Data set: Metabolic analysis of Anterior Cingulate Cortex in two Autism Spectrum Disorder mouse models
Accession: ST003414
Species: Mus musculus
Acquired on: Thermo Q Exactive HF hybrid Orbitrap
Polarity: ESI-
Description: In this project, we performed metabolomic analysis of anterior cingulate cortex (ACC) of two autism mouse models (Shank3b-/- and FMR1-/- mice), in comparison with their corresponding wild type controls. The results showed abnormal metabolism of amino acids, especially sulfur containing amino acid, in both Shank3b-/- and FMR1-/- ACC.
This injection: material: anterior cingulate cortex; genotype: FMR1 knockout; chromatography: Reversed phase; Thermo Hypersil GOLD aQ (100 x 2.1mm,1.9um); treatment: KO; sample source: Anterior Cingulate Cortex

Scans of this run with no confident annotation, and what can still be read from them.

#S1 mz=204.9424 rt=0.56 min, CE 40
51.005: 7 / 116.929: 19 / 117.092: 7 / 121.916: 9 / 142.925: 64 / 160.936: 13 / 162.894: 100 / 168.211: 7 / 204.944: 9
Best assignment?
Likely inorganic or metal-containing ion. The spectrum may be mixed.

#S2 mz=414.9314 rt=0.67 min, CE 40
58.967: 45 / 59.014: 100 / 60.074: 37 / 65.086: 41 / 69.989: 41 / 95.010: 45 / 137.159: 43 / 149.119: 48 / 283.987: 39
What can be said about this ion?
Likely inorganic or metal-containing ion. A better scan would help confirm this.

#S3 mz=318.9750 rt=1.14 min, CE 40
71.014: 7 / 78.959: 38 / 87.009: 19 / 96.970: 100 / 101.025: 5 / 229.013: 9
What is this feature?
Likely inorganic or metal-containing ion. The spectrum may be mixed.
